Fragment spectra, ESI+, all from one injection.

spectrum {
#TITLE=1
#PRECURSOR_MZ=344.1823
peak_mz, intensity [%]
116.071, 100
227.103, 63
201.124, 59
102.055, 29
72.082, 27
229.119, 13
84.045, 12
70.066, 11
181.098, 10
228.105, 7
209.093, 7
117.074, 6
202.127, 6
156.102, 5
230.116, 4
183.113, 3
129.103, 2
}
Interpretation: [M+H]+ of C15H25N3O6; a weak lead is Glu-Val-Pro, CC(C)C(NC(=O)C(N)CCC(=O)O)C(=O)N1CCCC1C(=O)O or something close to it. Likely class: Carboxylic acids and derivatives. RT 0.6 min.
Annotated peaks: 70.066 = C4H8N+ | 72.082 = C4H10N+ | 84.045 = C4H6NO+ | 102.055 = C4H8NO2+ | 116.071 = C5H10NO2+ | 156.102 = C8H14NO2+ (C7H12N2O4 lost) | 181.098 = C9H13N2O2+ (C6H13NO4 lost) | 201.124 = C9H17N2O3+ (C6H9NO3 lost) | 209.093 = C10H13N2O3+ (C5H13NO3 lost) | 227.103 = C10H15N2O4+ (C5H11NO2 lost) | 229.119 = C10H17N2O4+ (C5H9NO2 lost)
Possible structures for C15H25N3O6 [M+H]+ (probability): 57% Glu-Val-Pro, CC(C)C(NC(=O)C(N)CCC(=O)O)C(=O)N1CCCC1C(=O)O | 43% none of these

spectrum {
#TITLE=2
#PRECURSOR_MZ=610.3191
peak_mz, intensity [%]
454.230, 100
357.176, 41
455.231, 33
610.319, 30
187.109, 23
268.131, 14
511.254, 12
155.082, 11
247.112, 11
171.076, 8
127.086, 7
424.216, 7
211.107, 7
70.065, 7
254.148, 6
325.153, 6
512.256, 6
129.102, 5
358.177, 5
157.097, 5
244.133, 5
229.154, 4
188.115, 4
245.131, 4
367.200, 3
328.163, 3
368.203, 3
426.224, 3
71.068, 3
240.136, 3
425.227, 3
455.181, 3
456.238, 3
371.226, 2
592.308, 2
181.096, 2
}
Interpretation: Ion formula probably C27H44N7O9+. RT 2.0 min.
Annotated peaks: 70.065 = C4H8N+ | 129.102 = C6H13N2O+ | 155.082 = C7H11N2O2+ | 157.097 = C7H13N2O2+ | 171.076 = C7H11N2O3+ | 187.109 = C8H15N2O3+ | 247.112 = C18H15O+ | 268.131 = C13H14N7+ | 424.216 = C14H30N7O8+ (C13H14O lost) | 454.230 = C20H32N5O7+ (C7H12N2O2 lost) | 511.254 = C22H35N6O8+ (C5H9NO lost) | 610.319 = C27H44N7O9+ precursor

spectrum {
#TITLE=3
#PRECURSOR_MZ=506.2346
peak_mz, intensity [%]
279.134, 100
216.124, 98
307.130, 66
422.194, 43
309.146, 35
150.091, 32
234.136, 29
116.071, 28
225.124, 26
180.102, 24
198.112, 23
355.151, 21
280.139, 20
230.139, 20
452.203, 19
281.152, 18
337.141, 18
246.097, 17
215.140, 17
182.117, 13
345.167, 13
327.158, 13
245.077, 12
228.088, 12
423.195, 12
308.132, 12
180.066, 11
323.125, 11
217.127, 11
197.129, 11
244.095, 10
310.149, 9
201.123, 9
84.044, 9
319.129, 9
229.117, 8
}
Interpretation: C21H36N3O11+; most likely C21H35N3O11 as [M+H]+. No structure assigned. RT 0.6 min.
Annotated peaks: 84.044 = C4H6NO+ | 116.071 = C5H10NO2+ | 150.091 = C9H12NO+ | 180.066 = C9H10NO3+ | 180.102 = C10H14NO2+ | 182.117 = C10H16NO2+ | 197.129 = C10H17N2O2+ | 198.112 = C10H16NO3+ | 201.123 = C9H17N2O3+ | 215.140 = C10H19N2O3+ | 216.124 = C10H18NO4+ | 225.124 = C11H17N2O3+ | 228.088 = C10H14NO5+ | 230.139 = C11H20NO4+ | 234.136 = C10H20NO5+ | 244.095 = C11H16O6+• | 245.077 = C9H13N2O6+ | 246.097 = C10H16NO6+ | 279.134 = C14H19N2O4+ | 281.152 = C14H21N2O4+ | 309.146 = C15H21N2O5+ (C6H15NO6 lost) | 327.158 = C18H21N3O3+• | 345.167 = C15H25N2O7+ (C6H11NO4 lost) | 355.151 = C16H23N2O7+ (C5H13NO4 lost) | 422.194 = C20H28N3O7+ (CH8O4 lost) | 452.203 = C21H30N3O8+ (3 H2O lost)
Possible structures for C21H35N3O11 [M+H]+ (probability): 13% CC(C)C(NCC(=O)C(O)C(O)C(O)CO)C(=O)NC(CCC(=O)O)C(=O)N1CCCC1C(=O)O (in silico) | 87% none of these

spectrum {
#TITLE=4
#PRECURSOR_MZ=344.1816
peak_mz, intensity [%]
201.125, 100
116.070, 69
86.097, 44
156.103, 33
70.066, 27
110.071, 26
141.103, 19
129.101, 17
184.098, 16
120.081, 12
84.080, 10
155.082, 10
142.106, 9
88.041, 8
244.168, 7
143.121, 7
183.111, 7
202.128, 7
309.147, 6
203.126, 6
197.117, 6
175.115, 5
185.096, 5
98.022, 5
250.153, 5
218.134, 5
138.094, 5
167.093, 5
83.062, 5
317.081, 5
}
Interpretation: Ion formula C15H26N3O6+; adduct and structure open. Likely class: Carboxylic acids and derivatives. RT 1.6 min.
Annotated peaks: 70.066 = C4H8N+ | 84.080 = C5H10N+ | 86.097 = C5H12N+ | 110.071 = C5H8N3+ | 116.070 = C5H10NO2+ | 120.081 = C8H10N+ | 141.103 = C7H13N2O+ | 155.082 = C7H11N2O2+ (C8H15NO4 lost) | 156.103 = C8H14NO2+ (C7H12N2O4 lost) | 184.098 = C9H14NO3+ (C6H12N2O3 lost) | 185.096 = C13H13O+ (C2H13N3O5 lost) | 197.117 = C11H17O3+ (C4H9N3O3 lost)

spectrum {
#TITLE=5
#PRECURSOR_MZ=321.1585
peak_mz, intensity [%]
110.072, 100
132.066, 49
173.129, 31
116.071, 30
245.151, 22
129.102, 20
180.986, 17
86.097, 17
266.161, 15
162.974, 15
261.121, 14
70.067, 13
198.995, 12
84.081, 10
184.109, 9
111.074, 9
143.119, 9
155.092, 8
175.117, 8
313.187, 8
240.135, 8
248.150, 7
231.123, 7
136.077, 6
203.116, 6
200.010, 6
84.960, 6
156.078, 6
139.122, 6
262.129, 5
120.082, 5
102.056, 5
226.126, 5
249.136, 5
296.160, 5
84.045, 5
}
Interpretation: Fragments with one fitting formula: 143.119 C7H15N2O+, 132.066 C5H10NO3+, 120.082 C8H10N+, 116.071 C5H10NO2+, 102.056 C4H8NO2+, 86.097 C5H12N+, 84.081 C5H10N+. Possible markers: 86.097 (leucine or isoleucine immonium). Formula: undetermined. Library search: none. RT 0.5 min.

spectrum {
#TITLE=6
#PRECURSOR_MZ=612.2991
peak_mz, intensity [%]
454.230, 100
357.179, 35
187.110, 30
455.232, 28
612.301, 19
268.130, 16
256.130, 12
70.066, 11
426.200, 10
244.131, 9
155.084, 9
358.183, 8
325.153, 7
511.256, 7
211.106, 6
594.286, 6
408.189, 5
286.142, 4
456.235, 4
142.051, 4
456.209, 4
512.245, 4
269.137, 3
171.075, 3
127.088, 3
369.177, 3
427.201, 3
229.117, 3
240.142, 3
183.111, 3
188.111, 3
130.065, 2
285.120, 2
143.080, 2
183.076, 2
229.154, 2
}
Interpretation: Ion formula probably C26H42N7O10+. RT 0.8 min.
Annotated peaks: 70.066 = C4H8N+ | 187.110 = C11H13N3+• | 325.153 = C14H21N4O5+ | 426.200 = C18H28N5O7+ (C8H14N2O3 lost) | 454.230 = C20H32N5O7+ (C6H10N2O3 lost) | 456.209 = C19H30N5O8+ (C7H12N2O2 lost) | 612.301 = C26H42N7O10+ precursor

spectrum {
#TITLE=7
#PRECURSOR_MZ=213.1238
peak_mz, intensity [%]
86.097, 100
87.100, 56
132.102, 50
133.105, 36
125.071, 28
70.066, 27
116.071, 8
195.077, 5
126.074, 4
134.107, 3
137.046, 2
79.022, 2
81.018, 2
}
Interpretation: [M+H]+ of C10H16N2O3; a weak lead is Pro-Pro, O=C(O)C1CCCN1C(=O)C1CCCN1 or something close to it. Likely class: Carboxylic acids and derivatives. RT 0.3 min.
Annotated peaks: 70.066 = C4H8N+ (C6H9NO3 lost) | 86.097 = C5H12N+ (C5H5NO3 lost) | 116.071 = C5H10NO2+ (C5H7NO lost) | 125.071 = C6H9N2O+ (C4H8O2 lost) | 132.102 = C6H14NO2+ (C4H3NO lost)
Possible structures for C10H16N2O3 [M+H]+ (probability): 54% Pro-Pro, O=C(O)C1CCCN1C(=O)C1CCCN1 | 46% none of these

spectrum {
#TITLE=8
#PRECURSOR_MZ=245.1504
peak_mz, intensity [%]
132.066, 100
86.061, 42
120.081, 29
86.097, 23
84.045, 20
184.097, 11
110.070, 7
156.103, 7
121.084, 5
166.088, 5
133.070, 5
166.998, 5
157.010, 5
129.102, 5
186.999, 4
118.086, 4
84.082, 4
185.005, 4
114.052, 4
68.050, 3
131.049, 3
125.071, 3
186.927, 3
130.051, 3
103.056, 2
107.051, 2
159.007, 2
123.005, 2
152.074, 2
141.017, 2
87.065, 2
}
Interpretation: C11H21N2O4+; most likely C11H20N2O4 as [M+H]+. No structure assigned. Likely class: Carboxylic acids and derivatives. RT 0.5 min.
Annotated peaks: 84.045 = C4H6NO+ (C7H15NO3 lost) | 86.061 = C4H8NO+ (C7H13NO3 lost) | 86.097 = C5H12N+ (C6H9NO4 lost) | 118.086 = C5H12NO2+ (C6H9NO2 lost) | 120.081 = C8H10N+ (C3H11NO4 lost) | 129.102 = C6H13N2O+ (C5H8O3 lost) | 132.066 = C5H10NO3+ (C6H11NO lost) | 156.103 = C8H14NO2+ (C3H7NO2 lost) | 184.097 = C9H14NO3+ (C2H7NO lost)
Possible structures for C11H20N2O4 [M+H]+ (probability): 30% isoleucyl-hydroxyproline, CCC(C)C(N)C(=O)N1CC(O)CC1C(=O)O | 28% CC(C)CC(N)C(=O)N1CC(O)CC1C(=O)O | 42% none of these

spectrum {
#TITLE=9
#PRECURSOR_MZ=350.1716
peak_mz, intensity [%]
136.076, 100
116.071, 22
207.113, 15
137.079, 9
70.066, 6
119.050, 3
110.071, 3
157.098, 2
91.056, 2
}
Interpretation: [M+H]+ of C17H23N3O5; a weak lead is Ala-Tyr-Pro, CC(N)C(=O)NC(Cc1ccc(O)cc1)C(=O)N1CCCC1C(=O)O or something close to it. Likely class: Carboxylic acids and derivatives. RT 1.0 min.
Annotated peaks: 70.066 = C4H8N+ | 116.071 = C5H10NO2+ | 136.076 = C8H10NO+ | 207.113 = C11H15N2O2+ (C6H9NO3 lost)
Possible structures for C17H23N3O5 [M+H]+ (probability): 27% Ala-Tyr-Pro, CC(N)C(=O)NC(Cc1ccc(O)cc1)C(=O)N1CCCC1C(=O)O | 14% Tyr-Ala-Pro, CC(NC(=O)C(N)Cc1ccc(O)cc1)C(=O)N1CCCC1C(=O)O | 59% none of these

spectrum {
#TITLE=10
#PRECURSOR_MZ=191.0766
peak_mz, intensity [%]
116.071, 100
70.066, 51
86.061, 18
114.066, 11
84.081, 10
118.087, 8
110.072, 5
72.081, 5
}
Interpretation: Fragments with one fitting formula: 114.066 C4H8N3O+. Formula: undetermined. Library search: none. RT 0.3 min.

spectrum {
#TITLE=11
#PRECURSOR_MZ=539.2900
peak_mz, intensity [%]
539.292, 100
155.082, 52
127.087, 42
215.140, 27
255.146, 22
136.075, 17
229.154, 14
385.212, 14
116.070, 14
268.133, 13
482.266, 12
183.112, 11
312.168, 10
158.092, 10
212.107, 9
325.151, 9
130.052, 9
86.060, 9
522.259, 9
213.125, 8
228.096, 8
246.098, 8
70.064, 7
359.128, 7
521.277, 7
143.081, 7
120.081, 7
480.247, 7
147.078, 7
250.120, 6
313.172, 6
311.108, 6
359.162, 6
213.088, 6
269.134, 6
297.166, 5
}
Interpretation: Fragments with one fitting formula: 158.092 C6H12N3O2+, 127.087 C6H11N2O+, 120.081 C8H10N+, 86.060 C4H8NO+. Formula: undetermined. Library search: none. RT 1.3 min.

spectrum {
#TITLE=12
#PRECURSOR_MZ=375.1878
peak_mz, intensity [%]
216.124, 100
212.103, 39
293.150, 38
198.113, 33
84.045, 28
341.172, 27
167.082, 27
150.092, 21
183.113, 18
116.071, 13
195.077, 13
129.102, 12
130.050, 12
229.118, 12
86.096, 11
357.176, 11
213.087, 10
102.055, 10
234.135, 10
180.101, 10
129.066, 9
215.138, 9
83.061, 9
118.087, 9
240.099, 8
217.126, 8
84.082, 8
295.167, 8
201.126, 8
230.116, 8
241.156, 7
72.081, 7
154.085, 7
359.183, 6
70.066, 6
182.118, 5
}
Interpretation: C15H27N4O7+; most likely C15H26N4O7 as [M+H]+. No structure assigned. RT 0.5 min.
Annotated peaks: 70.066 = C4H8N+ | 72.081 = C4H10N+ | 83.061 = C4H7N2+ | 84.045 = C4H6NO+ | 86.096 = C5H12N+ | 102.055 = C4H8NO2+ | 116.071 = C5H10NO2+ | 118.087 = C5H12NO2+ | 129.066 = C5H9N2O2+ | 130.050 = C5H8NO3+ | 150.092 = C9H12NO+ | 167.082 = C8H11N2O2+ | 182.118 = C10H16NO2+ (C5H11N3O5 lost) | 183.113 = C9H15N2O2+ (C6H12N2O5 lost) | 195.077 = C9H11N2O3+ (C6H16N2O4 lost) | 198.113 = C10H16NO3+ (C5H11N3O4 lost) | 212.103 = C9H14N3O3+ (C6H13NO4 lost) | 213.087 = C9H13N2O4+ (C6H14N2O3 lost) | 215.138 = C10H19N2O3+ (C5H8N2O4 lost) | 216.124 = C10H18NO4+ (C5H9N3O3 lost) | 229.118 = C10H17N2O4+ (C5H10N2O3 lost) | 234.135 = C10H20NO5+ (C5H7N3O2 lost) | 240.099 = C10H14N3O4+ (C5H13NO3 lost) | 241.156 = C12H21N2O3+ (C3H6N2O4 lost) | 357.176 = C15H25N4O6+ (H2O lost)
Possible structures for C15H26N4O7 [M+H]+ (probability): 9% Gln-Glu-Val, CC(C)C(NC(=O)C(CCC(=O)O)NC(=O)C(N)CCC(N)=O)C(=O)O | 4% Glu-Gln-Val, CC(C)C(NC(=O)C(CCC(N)=O)NC(=O)C(N)CCC(=O)O)C(=O)O | 87% none of these

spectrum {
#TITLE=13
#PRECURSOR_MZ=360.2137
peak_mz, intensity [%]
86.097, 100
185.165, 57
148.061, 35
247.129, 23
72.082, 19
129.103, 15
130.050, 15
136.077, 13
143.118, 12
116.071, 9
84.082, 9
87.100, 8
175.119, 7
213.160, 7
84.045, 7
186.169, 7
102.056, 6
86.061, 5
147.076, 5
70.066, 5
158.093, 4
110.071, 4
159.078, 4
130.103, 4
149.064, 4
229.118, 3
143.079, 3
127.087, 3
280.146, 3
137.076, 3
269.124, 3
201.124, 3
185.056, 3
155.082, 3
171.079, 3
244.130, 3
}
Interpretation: [M+H]+ of C16H29N3O6; a weak lead is Ile-Val-Glu, CCC(C)C(N)C(=O)NC(C(=O)NC(CCC(=O)O)C(=O)O)C(C)C or something close to it. RT 0.7 min.
Annotated peaks: 72.082 = C4H10N+ | 84.045 = C4H6NO+ | 84.082 = C5H10N+ | 86.061 = C4H8NO+ | 86.097 = C5H12N+ | 102.056 = C4H8NO2+ | 110.071 = C5H8N3+ | 116.071 = C5H10NO2+ | 129.103 = C6H13N2O+ | 130.050 = C5H8NO3+ | 136.077 = C8H10NO+ | 143.118 = C7H15N2O+ | 147.076 = C5H11N2O3+ | 148.061 = C5H10NO4+ | 158.093 = C6H12N3O2+ | 159.078 = C6H11N2O3+ | 185.165 = C10H21N2O+ (C6H9NO5 lost) | 213.160 = C11H21N2O2+ (C5H9NO4 lost) | 247.129 = C10H19N2O5+ (C6H11NO lost)
Possible structures for C16H29N3O6 [M+H]+ (probability): 18% Leu-Val-Glu, CC(C)CC(N)C(=O)NC(C(=O)NC(CCC(=O)O)C(=O)O)C(C)C | 9% Ile-Val-Glu, CCC(C)C(N)C(=O)NC(C(=O)NC(CCC(=O)O)C(=O)O)C(C)C | 4% Val-Leu-Glu, CC(C)CC(NC(=O)C(N)C(C)C)C(=O)NC(CCC(=O)O)C(=O)O | 69% none of these

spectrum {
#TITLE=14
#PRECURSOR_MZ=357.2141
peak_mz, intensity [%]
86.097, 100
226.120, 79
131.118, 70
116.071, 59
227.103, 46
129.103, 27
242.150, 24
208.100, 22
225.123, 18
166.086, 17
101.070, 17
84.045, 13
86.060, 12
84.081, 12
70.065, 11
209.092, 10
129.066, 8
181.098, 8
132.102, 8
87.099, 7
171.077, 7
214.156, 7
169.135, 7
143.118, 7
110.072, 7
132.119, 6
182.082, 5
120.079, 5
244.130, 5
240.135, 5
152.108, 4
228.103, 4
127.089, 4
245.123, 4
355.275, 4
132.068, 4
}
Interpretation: [M+H]+ of C16H28N4O5; a weak lead is Ile-Gln-Pro, CCC(C)C(N)C(=O)NC(CCC(N)=O)C(=O)N1CCCC1C(=O)O or something close to it. Likely class: Carboxylic acids and derivatives. RT 1.0 min.
Annotated peaks: 70.065 = C4H8N+ | 84.045 = C4H6NO+ | 84.081 = C5H10N+ | 86.060 = C4H8NO+ | 86.097 = C5H12N+ | 101.070 = C4H9N2O+ | 110.072 = C5H8N3+ | 116.071 = C5H10NO2+ | 129.066 = C5H9N2O2+ | 129.103 = C6H13N2O+ | 131.118 = C6H15N2O+ | 132.102 = C6H14NO2+ | 143.118 = C7H15N2O+ | 152.108 = C9H14NO+ | 166.086 = C9H12NO2+ (C7H17N3O3 lost) | 169.135 = C9H17N2O+ (C7H12N2O4 lost) | 171.077 = C7H11N2O3+ (C9H18N2O2 lost) | 181.098 = C9H13N2O2+ (C7H16N2O3 lost) | 182.082 = C9H12NO3+ (C7H17N3O2 lost) | 208.100 = C14H12N2+• | 209.092 = C10H13N2O3+ (C6H16N2O2 lost) | 214.156 = C10H20N3O2+ (C6H9NO3 lost) | 225.123 = C11H17N2O3+ (C5H12N2O2 lost) | 226.120 = C10H16N3O3+ (C6H13NO2 lost) | 227.103 = C10H15N2O4+ (C6H14N2O lost) | 228.103 = C14H14NO2+ (C2H15N3O3 lost) | 240.135 = C11H18N3O3+ (C5H11NO2 lost) | 242.150 = C11H20N3O3+ (C5H9NO2 lost) | 244.130 = C10H18N3O4+ (C6H11NO lost)

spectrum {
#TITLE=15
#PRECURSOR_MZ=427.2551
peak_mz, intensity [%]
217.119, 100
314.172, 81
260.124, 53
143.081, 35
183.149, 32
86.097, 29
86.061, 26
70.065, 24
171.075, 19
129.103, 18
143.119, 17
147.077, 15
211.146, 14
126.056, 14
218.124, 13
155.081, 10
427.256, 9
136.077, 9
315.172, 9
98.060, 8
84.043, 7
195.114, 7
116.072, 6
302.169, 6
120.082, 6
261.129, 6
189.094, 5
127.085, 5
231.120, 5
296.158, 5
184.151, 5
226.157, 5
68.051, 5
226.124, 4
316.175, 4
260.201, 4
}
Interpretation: C20H35N4O6+; most likely C20H34N4O6 as [M+H]+. No structure assigned. RT 1.5 min.
Annotated peaks: 70.065 = C4H8N+ | 86.061 = C4H8NO+ | 86.097 = C5H12N+ | 98.060 = C5H8NO+ | 116.072 = C5H10NO2+ | 126.056 = C6H8NO2+ | 129.103 = C6H13N2O+ | 136.077 = C8H10NO+ | 143.081 = C6H11N2O2+ | 143.119 = C7H15N2O+ | 147.077 = C5H11N2O3+ | 155.081 = C7H11N2O2+ | 183.149 = C10H19N2O+ | 195.114 = C10H15N2O2+ | 217.119 = C9H17N2O4+ | 226.124 = C15H16NO+ | 260.124 = C10H18N3O5+ (C10H17NO lost) | 260.201 = C17H26NO+ (C3H9N3O5 lost) | 314.172 = C14H24N3O5+ (C6H11NO lost) | 427.256 = C20H35N4O6+ precursor
Possible structures for C20H34N4O6 [M+H]+ (probability): 9% CCC(C)C(N)C(=O)N1CCCC1C(=O)N1CCCC1C(=O)NC(C(=O)O)C(C)O (in silico) | 7% CC(C)CC(N)C(=O)N1CCCC1C(=O)N1CCCC1C(=O)NC(C(=O)O)C(C)O (in silico) | 84% none of these

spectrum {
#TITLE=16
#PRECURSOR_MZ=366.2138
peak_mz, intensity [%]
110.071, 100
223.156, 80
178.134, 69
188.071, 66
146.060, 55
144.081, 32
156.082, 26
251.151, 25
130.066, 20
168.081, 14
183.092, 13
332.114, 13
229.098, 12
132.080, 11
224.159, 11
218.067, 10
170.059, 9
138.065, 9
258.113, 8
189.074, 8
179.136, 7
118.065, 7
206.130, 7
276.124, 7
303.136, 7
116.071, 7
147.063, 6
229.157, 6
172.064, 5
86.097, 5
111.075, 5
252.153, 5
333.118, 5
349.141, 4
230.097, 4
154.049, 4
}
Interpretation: Fragments with one fitting formula: 156.082 C11H10N+, 144.081 C10H10N+, 132.080 C9H10N+, 130.066 C9H8N+, 118.065 C8H8N+, 116.071 C5H10NO2+, 110.071 C5H8N3+, 86.097 C5H12N+. Possible markers: 130.066 (indole methylene), 110.071 (histidine immonium). Candidate ion formulas, none certain: C17H28N5O4+ 0.17. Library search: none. RT 0.8 min.

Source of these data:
Species: Bacteroides vulgatus
Acquired on: impact HD
Sample: medium: diluted BHI; setting: anaerobic; strain: ATCC 8482; material: bacterial culture; time: 48 h; treatment: no compound mix (control); extract: methanol-water (1:1)
Study: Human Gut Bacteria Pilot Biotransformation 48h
